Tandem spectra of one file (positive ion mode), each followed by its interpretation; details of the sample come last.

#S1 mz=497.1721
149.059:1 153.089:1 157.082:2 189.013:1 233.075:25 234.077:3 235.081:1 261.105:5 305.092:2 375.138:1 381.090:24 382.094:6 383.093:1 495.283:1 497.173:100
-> Best ion formula, uncertain: C25H30NaO9+. A better scan would help confirm this. RT = 5.7 min

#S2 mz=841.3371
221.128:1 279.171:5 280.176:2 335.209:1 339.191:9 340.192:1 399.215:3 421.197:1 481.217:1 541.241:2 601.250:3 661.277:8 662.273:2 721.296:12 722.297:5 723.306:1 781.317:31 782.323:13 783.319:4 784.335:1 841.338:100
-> Neutral losses: C2H4O2 to 781.317, C6H12O6 to 661.277. No confident formula. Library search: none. RT = 5.7 min

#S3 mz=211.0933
77.039:7[C6H5+ phenyl] 95.048:10[C6H7O+] 105.032:100[C7H5O+ benzoyl] 106.035:13 149.058:50 150.061:5
-> Likely 2-(2-Hydroxyethoxy)ethyl benzoate, O=C(OCCOCCO)c1ccccc1 (C11H14O4, [M+H]+). Class: Benzene and substituted derivatives. (p = 0.75). RT = 5.8 min.
Candidates for C11H14O4 [M+H]+, with the chance of each: 2-(2-Hydroxyethoxy)ethyl benzoate, O=C(OCCOCCO)c1ccccc1 (75%) | not listed (25%)

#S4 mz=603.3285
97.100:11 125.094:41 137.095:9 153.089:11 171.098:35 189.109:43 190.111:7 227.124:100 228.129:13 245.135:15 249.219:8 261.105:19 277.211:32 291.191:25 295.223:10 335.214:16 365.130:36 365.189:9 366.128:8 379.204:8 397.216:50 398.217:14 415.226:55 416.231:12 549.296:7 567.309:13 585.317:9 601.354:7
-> Best ion formula, uncertain: C30H49O12+. What was isolated is the M+2 isotope of that ion. RT = 5.8 min

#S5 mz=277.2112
79.054:60 81.070:43[C6H9+] 91.053:46 93.069:100 95.048:17 95.084:48 105.042:12 105.069:47 107.083:60 109.062:11[C5H10NaO+] 109.100:21 117.067:18 119.084:33 121.099:42 129.069:14 131.084:21 133.098:26 135.079:11[C7H12NaO+] 135.114:29 137.095:15 145.095:11 147.115:30 149.130:16 151.108:16[C8H16NaO+] 161.129:12 163.108:15[C9H16NaO+] 185.130:11 277.211:84[C16H30NaO2+ (precursor)]
-> Best ion formula, uncertain: C16H30NaO2+. (p = 0.72). RT = 5.9 min

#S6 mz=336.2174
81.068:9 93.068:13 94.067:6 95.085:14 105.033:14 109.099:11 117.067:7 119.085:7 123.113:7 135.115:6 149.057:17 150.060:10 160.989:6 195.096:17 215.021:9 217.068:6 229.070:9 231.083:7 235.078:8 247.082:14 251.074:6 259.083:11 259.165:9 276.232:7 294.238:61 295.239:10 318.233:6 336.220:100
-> By mass alone: 94.067 C6H8N+. No confident formula. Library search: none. RT = 5.9 min

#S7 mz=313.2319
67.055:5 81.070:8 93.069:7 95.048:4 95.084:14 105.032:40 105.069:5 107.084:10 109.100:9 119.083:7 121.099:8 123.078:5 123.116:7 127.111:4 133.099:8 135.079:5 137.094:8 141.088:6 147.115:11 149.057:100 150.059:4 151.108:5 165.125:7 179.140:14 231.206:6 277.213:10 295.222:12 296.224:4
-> Neutral losses: H2O to 295.222, 2 H2O to 277.213. No confident formula. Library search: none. RT = 5.9 min

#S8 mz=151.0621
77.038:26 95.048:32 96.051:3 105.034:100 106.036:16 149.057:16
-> C6H7N4O+; most likely C6H6N4O as [M+H]+. No structure assigned. A better scan would help confirm this. (p = 0.81). RT = 6.0 min

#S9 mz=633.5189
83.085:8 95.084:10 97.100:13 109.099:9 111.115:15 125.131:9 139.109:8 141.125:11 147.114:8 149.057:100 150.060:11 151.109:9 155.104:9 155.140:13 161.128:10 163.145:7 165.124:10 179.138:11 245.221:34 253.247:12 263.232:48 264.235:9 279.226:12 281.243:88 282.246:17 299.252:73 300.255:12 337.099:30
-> By mass alone: 125.131 C9H17+, 111.115 C8H15+, 97.100 C7H13+, 83.085 C6H11+. No confident formula. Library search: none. RT = 6.1 min

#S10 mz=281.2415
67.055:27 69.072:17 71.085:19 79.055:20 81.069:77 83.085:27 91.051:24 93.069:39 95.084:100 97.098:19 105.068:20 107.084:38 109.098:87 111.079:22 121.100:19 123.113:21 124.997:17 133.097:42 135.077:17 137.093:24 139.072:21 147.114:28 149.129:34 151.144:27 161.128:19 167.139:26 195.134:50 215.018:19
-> By mass alone: 79.055 C6H7+, 71.085 C5H11+, 69.072 C5H9+, 67.055 C5H7+. No confident formula. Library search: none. RT = 6.2 min

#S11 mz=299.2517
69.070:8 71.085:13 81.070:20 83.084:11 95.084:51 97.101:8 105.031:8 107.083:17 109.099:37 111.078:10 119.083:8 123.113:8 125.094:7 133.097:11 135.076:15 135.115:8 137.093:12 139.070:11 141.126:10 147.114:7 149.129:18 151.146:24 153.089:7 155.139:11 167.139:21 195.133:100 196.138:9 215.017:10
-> By mass alone: 97.101 C7H13+, 83.084 C6H11+, 71.085 C5H11+, 69.070 C5H9+. No confident formula. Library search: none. RT = 6.2 min

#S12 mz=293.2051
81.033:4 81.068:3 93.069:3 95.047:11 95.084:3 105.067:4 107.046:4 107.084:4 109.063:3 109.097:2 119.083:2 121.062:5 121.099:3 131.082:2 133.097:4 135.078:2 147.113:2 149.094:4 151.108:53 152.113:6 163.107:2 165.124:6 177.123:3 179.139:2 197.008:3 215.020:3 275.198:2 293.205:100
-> Formula candidates: C13H29N2O5+ 0.69. If right, neutral C13H28N2O5, [M+H]+. Under C13H29N2O5+: main product ions: 275.198 C13H27N2O4+, 179.139 C7H19N2O3+, 177.123 C7H17N2O3+, 165.124 C6H17N2O3+, 163.107 C6H15N2O3+, 151.108 C5H15N2O3+, 149.094 C5H13N2O3+, 147.113 C6H15N2O2+, 135.078 C4H11N2O3+, 133.097 C5H13N2O2+, 131.082 C5H11N2O2+, 121.099 C4H13N2O2+, 121.062 C3H9N2O3+, 119.083 C4H11N2O2+, 109.063 C7H9O+, 107.084 C8H11+, 107.046 C2H7N2O3+, 105.067 C3H9N2O2+, 95.084 C7H11+, 95.047 C6H7O+, 93.069 C7H9+, 81.033 C5H5O+. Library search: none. RT = 6.3 min

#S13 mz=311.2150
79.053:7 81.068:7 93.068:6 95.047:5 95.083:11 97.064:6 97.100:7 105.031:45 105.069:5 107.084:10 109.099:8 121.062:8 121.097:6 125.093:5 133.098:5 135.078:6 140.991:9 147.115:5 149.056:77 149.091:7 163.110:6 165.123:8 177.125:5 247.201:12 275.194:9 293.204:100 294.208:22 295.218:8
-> Neutral losses: H2O to 293.204, CH2O2 + H2O to 247.201. By mass alone: 97.100 C7H13+. No confident formula. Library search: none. RT = 6.3 min

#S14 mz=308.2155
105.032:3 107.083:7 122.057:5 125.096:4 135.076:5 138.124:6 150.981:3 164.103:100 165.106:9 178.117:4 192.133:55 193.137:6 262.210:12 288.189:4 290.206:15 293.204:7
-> Neutral losses: H2O to 290.206, CH2O2 to 262.210. No confident formula. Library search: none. RT = 6.3 min

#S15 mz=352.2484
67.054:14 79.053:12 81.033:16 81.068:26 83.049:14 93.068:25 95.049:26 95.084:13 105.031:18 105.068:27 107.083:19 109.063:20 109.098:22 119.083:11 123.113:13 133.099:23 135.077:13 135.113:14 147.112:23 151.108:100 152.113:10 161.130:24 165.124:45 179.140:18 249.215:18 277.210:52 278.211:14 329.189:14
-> Ion formula C20H34NO4+; adduct and structure open. Much of the strong signal is not assigned to this ion. RT = 6.4 min

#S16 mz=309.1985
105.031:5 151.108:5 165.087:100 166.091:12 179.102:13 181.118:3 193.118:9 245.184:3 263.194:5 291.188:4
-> Formula candidates: C13H29N2O6+ 0.08. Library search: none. RT = 6.5 min

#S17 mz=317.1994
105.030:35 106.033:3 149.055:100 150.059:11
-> Best ion formula, uncertain: C16H29O6+. May be an in-source fragment. Much of the strong signal is not assigned to this ion. RT = 6.7 min

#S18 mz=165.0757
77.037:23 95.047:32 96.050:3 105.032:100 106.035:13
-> Formula candidates: C7H9N4O+ 0.26. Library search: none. RT = 6.8 min

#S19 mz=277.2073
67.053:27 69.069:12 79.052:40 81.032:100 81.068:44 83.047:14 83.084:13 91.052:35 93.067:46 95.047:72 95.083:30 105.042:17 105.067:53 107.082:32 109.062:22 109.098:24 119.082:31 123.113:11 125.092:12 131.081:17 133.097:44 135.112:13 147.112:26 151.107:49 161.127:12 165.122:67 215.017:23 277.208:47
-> By mass alone: 69.069 C5H9+. No confident formula. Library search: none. RT = 6.8 min

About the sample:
Organism: Homo sapiens
Instrument: maXis
Preparation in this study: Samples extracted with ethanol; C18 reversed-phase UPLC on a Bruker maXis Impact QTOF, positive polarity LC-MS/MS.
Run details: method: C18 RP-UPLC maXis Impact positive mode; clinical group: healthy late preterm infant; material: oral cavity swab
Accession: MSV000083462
